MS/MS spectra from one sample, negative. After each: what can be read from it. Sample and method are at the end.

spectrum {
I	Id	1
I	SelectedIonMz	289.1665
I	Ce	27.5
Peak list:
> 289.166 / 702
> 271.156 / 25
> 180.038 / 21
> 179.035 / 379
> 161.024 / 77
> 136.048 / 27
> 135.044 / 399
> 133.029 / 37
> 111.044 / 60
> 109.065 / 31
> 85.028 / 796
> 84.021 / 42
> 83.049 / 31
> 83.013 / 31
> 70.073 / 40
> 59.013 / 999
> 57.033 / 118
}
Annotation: Candidate ion formulas, none certain: C15H21N4O2- 0.69. If right, neutral C15H22N4O2, [M-H]-. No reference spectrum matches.

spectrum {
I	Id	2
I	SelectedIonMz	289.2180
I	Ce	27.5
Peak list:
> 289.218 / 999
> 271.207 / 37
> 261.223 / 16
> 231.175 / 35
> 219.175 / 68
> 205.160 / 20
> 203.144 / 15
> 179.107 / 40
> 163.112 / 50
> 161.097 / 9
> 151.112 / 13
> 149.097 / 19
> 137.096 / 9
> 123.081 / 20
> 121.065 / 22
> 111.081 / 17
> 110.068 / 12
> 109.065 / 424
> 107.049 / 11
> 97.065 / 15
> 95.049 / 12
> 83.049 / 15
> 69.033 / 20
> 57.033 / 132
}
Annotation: Ion formula probably C19H29O2-.

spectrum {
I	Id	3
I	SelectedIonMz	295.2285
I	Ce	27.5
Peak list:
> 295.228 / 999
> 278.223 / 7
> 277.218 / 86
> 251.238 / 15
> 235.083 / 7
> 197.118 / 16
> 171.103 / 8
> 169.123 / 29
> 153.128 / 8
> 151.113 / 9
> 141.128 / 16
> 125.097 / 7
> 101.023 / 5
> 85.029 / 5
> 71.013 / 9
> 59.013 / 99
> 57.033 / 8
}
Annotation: Neutral losses: H2O to 277.218. Fragments with one fitting formula: 171.103 C9H15O3-. Formula: undetermined. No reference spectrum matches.

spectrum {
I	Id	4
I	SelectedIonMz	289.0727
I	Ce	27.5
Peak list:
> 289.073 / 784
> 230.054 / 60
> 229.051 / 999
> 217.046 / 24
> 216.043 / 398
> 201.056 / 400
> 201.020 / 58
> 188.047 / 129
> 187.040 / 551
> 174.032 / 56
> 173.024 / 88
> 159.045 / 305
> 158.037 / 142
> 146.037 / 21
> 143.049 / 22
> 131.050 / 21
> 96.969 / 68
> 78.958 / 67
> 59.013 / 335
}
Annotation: Ion formula probably C15H13O6-.
Peaks:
289.073 C15H13O6- (precursor)
229.051 C13H9O4- (C2H4O2 lost)
216.043 C12H8O4-•
201.056 C12H9O3- (C3H4O3 lost)
187.040 C11H7O3- (C4H6O3 lost)
159.045 C10H7O2- (C5H6O4 lost)
158.037 C10H6O2-•

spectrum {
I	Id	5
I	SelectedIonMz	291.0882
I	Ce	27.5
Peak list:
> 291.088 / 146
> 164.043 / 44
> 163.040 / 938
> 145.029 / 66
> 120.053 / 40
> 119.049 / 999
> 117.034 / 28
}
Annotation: Formula: undetermined. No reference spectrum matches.

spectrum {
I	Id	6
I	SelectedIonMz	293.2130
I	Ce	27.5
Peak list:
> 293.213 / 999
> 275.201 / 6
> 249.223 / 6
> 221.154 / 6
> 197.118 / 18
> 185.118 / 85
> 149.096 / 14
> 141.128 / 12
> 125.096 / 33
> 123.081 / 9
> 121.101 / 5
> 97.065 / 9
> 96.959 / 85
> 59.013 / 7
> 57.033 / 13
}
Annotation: Composition C18H29O3-; not identified further.

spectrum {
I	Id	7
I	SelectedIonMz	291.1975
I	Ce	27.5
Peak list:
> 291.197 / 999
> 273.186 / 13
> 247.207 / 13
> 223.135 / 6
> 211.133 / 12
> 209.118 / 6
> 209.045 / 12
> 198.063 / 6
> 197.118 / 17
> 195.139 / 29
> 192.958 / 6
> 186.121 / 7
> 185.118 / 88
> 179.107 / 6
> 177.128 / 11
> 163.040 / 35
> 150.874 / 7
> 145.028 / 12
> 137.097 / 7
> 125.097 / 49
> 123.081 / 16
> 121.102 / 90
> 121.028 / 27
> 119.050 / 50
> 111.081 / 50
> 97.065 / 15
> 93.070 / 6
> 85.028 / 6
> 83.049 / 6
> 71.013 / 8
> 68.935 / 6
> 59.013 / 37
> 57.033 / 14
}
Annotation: Neutral losses: CO2 to 247.207. Fragments with one fitting formula: 137.097 C9H13O-. Formula: undetermined. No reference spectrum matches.

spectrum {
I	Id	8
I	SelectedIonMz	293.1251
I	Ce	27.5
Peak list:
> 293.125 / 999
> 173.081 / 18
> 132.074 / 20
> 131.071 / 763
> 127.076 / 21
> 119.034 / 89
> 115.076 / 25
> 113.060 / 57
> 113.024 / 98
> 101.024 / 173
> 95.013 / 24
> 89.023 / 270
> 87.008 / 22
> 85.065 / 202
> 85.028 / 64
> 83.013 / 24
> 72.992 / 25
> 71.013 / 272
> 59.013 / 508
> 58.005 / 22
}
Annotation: Candidate ion formulas, none certain: C13H17N4O4- 0.34. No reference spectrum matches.

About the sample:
Source given for the study: Solidago canadensis
Mass spectrometer: Q Exactive
Title: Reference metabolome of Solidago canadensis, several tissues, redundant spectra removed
